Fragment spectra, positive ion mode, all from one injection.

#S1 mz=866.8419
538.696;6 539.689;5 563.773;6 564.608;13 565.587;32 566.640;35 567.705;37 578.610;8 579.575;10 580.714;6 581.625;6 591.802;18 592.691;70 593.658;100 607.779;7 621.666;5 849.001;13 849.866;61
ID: Best ion formula, uncertain: C55H110NO5+. What was isolated is the M+2 isotope of that ion. Retention time: 72.9 min.

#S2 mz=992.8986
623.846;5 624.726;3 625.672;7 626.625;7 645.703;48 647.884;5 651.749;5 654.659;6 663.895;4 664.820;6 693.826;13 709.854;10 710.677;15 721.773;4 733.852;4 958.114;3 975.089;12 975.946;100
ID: Best ion formula, uncertain: C65H118NO5+. This ion alone may not settle the call. Retention time: 72.9 min.

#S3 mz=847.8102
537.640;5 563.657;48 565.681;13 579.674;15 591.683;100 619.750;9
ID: Best ion formula, uncertain: C55H107O5+. Retention time: 73.0 min.

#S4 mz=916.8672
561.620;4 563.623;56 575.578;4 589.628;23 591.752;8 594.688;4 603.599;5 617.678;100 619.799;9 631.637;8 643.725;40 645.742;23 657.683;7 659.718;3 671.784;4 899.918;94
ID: Best ion formula, uncertain: C59H114NO5+. A better scan would help confirm this. Retention time: 73.0 min.

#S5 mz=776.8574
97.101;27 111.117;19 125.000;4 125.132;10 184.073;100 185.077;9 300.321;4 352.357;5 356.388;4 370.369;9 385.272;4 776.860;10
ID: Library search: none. No confident formula. Fragments with one fitting formula: 125.132 C9H17+, 111.117 C8H15+, 97.101 C7H13+. Retention time: 73.0 min.

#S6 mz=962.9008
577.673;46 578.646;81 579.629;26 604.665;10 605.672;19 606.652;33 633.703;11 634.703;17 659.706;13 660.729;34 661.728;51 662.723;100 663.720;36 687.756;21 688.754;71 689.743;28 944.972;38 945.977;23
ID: Best ion formula, uncertain: C61H118NO6+. What was isolated is the M+2 isotope of that ion. Retention time: 73.1 min.

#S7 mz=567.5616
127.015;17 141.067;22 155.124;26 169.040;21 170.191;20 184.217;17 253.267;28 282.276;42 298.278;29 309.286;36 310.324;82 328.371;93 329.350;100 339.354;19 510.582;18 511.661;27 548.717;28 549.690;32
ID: Best ion formula, uncertain: C39H71N2+. A better scan would help confirm this. Retention time: 73.1 min.

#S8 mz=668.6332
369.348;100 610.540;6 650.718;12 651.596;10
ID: The ion is C45H82NO2+. Retention time: 73.1 min.

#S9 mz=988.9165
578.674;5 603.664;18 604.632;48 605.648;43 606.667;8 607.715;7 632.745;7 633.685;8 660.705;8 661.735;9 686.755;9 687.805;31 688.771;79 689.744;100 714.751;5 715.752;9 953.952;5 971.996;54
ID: Best ion formula, uncertain: C63H120NO6+. What was isolated is the M+2 isotope of that ion. Retention time: 73.1 min.

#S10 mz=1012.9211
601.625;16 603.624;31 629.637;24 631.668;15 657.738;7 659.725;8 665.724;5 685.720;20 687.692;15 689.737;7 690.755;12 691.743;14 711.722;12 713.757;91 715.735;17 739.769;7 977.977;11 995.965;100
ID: Best ion formula, uncertain: C65H120NO6+. What was isolated is the M+2 isotope of that ion. Retention time: 73.2 min.

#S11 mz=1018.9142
649.598;3 651.549;12 673.708;100 719.730;12 [C51H93N+•] 733.768;4 735.757;5 [C49H99O3+] 1001.114;4 1001.963;42
ID: Best ion formula, uncertain: C67H120NO5+. A better scan would help confirm this. Confidence 0.70. Retention time: 73.2 min.

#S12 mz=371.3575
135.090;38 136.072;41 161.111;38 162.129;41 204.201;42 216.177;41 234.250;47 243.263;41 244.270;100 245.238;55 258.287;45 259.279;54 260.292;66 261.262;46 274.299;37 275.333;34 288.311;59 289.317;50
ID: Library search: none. No confident formula. Retention time: 73.2 min.

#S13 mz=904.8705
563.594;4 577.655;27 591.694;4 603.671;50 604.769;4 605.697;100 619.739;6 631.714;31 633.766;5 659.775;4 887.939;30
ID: Best ion formula, uncertain: C58H114NO5+. A better scan would help confirm this. Retention time: 73.3 min.

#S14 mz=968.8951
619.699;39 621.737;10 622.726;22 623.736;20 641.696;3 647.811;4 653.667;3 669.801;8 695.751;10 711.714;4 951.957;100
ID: Best ion formula, uncertain: C63H118NO5+. A better scan would help confirm this. Much of the strong signal is not assigned to this ion. Retention time: 73.3 min.

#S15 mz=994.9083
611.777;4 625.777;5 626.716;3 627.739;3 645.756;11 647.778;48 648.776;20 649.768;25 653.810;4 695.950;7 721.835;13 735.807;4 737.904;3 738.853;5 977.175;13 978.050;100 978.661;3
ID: Best ion formula, uncertain: C65H118NO5+. What was isolated is the M+2 isotope of that ion. Retention time: 73.3 min.

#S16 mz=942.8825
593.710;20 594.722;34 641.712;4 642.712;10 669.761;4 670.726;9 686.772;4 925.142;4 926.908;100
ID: Best ion formula, uncertain: C61H116NO5+. A better scan would help confirm this. Much of the strong signal is not assigned to this ion. Retention time: 73.3 min.

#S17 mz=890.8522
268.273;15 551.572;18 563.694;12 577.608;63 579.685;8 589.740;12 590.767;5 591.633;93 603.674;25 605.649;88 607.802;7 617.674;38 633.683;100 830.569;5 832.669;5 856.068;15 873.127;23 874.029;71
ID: Best ion formula, uncertain: C57H112NO5+. A better scan would help confirm this. Retention time: 73.4 min.

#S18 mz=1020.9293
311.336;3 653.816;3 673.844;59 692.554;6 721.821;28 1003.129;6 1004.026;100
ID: Best ion formula, uncertain: C67H122NO5+. A better scan would help confirm this. Retention time: 73.4 min.

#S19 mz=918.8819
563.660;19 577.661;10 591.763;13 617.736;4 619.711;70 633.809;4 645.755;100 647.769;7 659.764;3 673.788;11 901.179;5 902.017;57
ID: Best ion formula, uncertain: C59H116NO5+. A better scan would help confirm this. Retention time: 73.4 min.

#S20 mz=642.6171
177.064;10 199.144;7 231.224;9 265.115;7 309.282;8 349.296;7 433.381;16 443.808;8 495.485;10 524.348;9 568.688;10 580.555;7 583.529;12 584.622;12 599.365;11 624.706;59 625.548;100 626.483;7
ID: Best ion formula, uncertain: C43H80NO2+. Retention time: 73.5 min.

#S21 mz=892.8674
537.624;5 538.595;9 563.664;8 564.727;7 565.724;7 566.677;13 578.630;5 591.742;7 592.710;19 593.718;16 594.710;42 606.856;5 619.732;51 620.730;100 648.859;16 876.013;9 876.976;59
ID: Best ion formula, uncertain: C57H114NO5+. A better scan would help confirm this. Retention time: 73.5 min.

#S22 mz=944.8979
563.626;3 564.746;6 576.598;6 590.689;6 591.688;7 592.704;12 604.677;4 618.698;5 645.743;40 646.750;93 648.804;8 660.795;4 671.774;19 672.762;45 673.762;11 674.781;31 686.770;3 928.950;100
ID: Best ion formula, uncertain: C61H118NO5+. A better scan would help confirm this. Retention time: 73.5 min.

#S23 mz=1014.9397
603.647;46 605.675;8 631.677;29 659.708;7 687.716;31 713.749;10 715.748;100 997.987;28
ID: Best ion formula, uncertain: C65H124NO6+. A better scan would help confirm this. Retention time: 73.6 min.

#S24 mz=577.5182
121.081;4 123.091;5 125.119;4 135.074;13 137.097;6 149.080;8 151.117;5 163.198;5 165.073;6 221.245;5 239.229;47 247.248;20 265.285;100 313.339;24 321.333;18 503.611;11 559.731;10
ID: Best ion formula, uncertain: C37H69O4+. A better scan would help confirm this. Much of the strong signal is not assigned to this ion. Retention time: 73.6 min.

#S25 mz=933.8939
577.580;18 578.576;32 603.608;13 [C41H79O2+] 604.761;15 605.792;23 606.644;52 631.701;11 632.613;44 633.701;42 [C43H89N2+] 634.688;100 [C43H88NO+] 646.816;11 659.721;25 660.688;40 662.703;9 674.670;7 899.020;10 916.022;9 916.923;58
ID: Best ion formula, uncertain: C59H117N2O5+. A better scan would help confirm this. Confidence 0.75. Retention time: 73.6 min.

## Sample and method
Organism or sample type: Homo sapiens
MS platform: LTQ Orbitrap Velos
Sample metadata: material: Calu-3 2B4 cells; treatment: mock infection; time: 0 hours; method: lipidomics, positive mode
Title: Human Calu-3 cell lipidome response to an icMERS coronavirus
